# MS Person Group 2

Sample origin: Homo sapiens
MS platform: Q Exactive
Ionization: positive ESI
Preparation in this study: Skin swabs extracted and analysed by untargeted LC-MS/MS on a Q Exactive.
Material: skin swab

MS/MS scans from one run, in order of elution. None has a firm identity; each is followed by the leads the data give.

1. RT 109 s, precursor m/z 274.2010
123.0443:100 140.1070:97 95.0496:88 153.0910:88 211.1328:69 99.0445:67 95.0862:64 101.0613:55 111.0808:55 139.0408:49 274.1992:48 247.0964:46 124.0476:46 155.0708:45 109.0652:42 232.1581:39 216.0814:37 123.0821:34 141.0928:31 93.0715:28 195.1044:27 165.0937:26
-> Tentative composition C14H28NO4+. This scan alone may not settle the call.

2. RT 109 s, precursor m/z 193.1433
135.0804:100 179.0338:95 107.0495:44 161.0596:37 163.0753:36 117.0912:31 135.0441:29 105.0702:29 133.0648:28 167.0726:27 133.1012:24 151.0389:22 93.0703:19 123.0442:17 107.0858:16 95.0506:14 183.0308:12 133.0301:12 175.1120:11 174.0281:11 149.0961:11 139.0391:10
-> Likely formula C9H20O4 ([M+H]+, ion C9H21O4+). Much of the strong signal is not assigned to this ion.

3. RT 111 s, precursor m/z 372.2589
89.0602:100[C4H9O2+] 133.0860:99[C6H13O3+] 327.2010:84[C14H31O8+ (loss of C2H7N)] 177.1121:28[C8H17O4+ (loss of C8H21NO4)] 328.2045:18 372.2590:11[precursor] 185.0807:9[C9H13O4+ (loss of C7H25NO4)] 134.0894:8 283.1751:6[C12H27O7+ (loss of C4H11NO)] 221.1383:6 235.0912:6 239.1489:6[C10H23O6+ (loss of C6H15NO2)] 153.0545:5[C8H9O3+] 90.0635:5 87.0446:3 201.0441:3 259.0645:3 178.1158:3 328.1179:2 152.0596:2 215.0753:2 107.0706:2
-> Likely formula C16H34O8 ([M+NH4]+, ion C16H38NO8+). Class: Organooxygen compounds. Confidence 0.87.
Candidates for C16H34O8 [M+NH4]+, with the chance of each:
  0.30 CCOCCOCCOCCOCCOCCOCCOCCO
  0.05 CCC(O)COCCOCCOCCOCCOCCOCCO
  0.65 not listed

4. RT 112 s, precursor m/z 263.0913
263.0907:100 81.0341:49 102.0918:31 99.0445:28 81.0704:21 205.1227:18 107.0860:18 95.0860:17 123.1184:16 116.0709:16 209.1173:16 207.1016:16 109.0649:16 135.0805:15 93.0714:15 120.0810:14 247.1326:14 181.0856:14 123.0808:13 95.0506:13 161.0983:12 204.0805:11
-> Small ions: 120.0810 C8H10N+, 116.0709 C5H10NO2+, 109.0649 C7H9O+, 107.0860 C8H11+, 102.0918 C5H12NO+, 99.0445 C5H7O2+, 95.0860 C7H11+, 81.0704 C6H9+, 81.0341 C5H5O+. Commonly read as 120.0810 (phenylalanine immonium), though other structures fit. No confident formula. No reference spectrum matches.

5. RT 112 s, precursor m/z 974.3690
185.0808:100[C9H13O4+] 209.0808:20[C11H13O4+] 281.1016:15[C14H17O6+] 227.0912:14[C11H15O5+] 153.0545:11[C8H9O3+] 498.1489:11[C36H20NO2+] 186.0842:10 115.0393:8[C5H7O3+] 133.0496:6[C5H9O4+] 197.0838:6 299.1126:6[C14H19O7+] 194.0603:6[C13H8NO+] 251.0913:5[C13H15O5+] 263.0914:5[C14H15O5+] 317.1230:5[C14H21O8+] 97.0288:5[C5H5O2+] 167.0701:4[C9H11O3+] 347.1338:4 170.0574:3 87.0446:3 282.1055:3 311.1119:2
-> Tentative composition C40H64NO26+. Confidence 0.67.

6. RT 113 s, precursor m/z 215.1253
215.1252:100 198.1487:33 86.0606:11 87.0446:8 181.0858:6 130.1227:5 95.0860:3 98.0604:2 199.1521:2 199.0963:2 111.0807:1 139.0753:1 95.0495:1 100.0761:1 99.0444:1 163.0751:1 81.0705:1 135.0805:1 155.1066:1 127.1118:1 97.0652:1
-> Tentative composition C9H20NaO4+. This ion alone may not settle the call.

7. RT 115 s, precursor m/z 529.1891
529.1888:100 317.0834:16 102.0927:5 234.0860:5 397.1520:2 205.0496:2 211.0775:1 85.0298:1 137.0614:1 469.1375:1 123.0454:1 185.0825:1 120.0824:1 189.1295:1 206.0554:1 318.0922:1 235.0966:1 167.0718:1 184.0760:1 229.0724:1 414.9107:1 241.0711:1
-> Composition C22H34NaO13+; not identified further. This ion alone may not settle the call.

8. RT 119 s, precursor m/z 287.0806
177.0674:100[C7H14O3P+ (loss of C2H7O3P)] 287.0805:36[precursor] 207.1411:20 123.0442:14[C7H7O2+ (loss of C2H14O4P2)] 97.0063:13 81.0705:13[C6H9+] 139.0391:11[C7H7O3+ (loss of C2H14O3P2)] 99.0444:10[C5H7O2+ (loss of C4H14O4P2)] 149.0981:10 135.0441:10[C8H7O2+ (loss of CH14O4P2)] 99.0808:10[C6H11O+ (loss of C3H10O5P2)] 178.0709:10 95.0496:7[C6H7O+ (loss of C3H14O5P2)] 123.0822:7 107.0860:7[C8H11+ (loss of CH10O6P2)] 109.0653:6[C7H9O+ (loss of C2H12O5P2)] 101.0612:6 125.0600:5[C7H9O2+ (loss of C2H12O4P2)] 135.0209:5[C4H8O3P+ (loss of C5H13O3P)] 86.0978:5 253.1073:5 125.0979:5
-> Likely formula C9H20O6P2 ([M+H]+, ion C9H21O6P2+). Confidence 0.84.
Candidates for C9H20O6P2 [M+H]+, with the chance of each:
  0.49 CCC1(COP(C)(=O)OC)COP(C)(=O)OC1
  0.07 COP1(=O)OC(C)(P(=O)(OC)OC)CC1(C)C
  0.44 not listed
